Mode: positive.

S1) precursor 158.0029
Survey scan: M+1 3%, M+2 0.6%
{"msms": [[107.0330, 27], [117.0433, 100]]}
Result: Likely inorganic or metal-containing ion. This scan alone may not settle the call. Estimated probability 0.78. Eluted at 1784 s. Energy setting: 35.

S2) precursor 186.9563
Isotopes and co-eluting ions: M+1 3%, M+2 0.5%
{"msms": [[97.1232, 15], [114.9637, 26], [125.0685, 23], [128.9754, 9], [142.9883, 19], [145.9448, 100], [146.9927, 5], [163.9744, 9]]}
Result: Likely inorganic or metal-containing ion. This scan alone may not settle the call. Estimated probability 0.78. Eluted at 1786 s. Energy setting: 35.

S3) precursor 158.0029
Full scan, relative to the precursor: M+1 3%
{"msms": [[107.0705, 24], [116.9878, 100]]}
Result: Likely inorganic or metal-containing ion. This scan alone may not settle the call. Estimated probability 0.78. Eluted at 1787 s. Energy setting: 35.

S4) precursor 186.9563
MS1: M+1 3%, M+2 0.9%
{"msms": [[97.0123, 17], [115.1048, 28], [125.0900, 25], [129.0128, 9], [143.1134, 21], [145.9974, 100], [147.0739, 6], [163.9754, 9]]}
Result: Likely inorganic or metal-containing ion. This scan alone may not settle the call. Estimated probability 0.78. Eluted at 1789 s. Energy setting: 35.

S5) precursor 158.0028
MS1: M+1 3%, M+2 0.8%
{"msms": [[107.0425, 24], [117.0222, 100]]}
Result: Likely inorganic or metal-containing ion. This scan alone may not settle the call. Estimated probability 0.78. Eluted at 1789 s. Energy setting: 35.

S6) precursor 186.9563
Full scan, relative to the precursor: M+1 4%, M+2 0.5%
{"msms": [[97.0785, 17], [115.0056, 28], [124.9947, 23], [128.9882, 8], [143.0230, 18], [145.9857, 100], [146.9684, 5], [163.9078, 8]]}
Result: Likely inorganic or metal-containing ion. This scan alone may not settle the call. Estimated probability 0.78. Eluted at 1791 s. Energy setting: 35.

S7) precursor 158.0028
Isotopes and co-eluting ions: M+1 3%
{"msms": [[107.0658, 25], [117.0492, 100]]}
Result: Likely inorganic or metal-containing ion. This scan alone may not settle the call. Estimated probability 0.78. Eluted at 1792 s. Energy setting: 35.

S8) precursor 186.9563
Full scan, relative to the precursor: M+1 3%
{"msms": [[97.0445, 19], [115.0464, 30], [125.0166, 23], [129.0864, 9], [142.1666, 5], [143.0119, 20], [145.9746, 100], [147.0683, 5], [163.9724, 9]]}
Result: Likely inorganic or metal-containing ion. This scan alone may not settle the call. Estimated probability 0.78. Eluted at 1794 s. Energy setting: 35.

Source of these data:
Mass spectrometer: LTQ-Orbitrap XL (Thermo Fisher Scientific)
This injection: blank or medium control
Study: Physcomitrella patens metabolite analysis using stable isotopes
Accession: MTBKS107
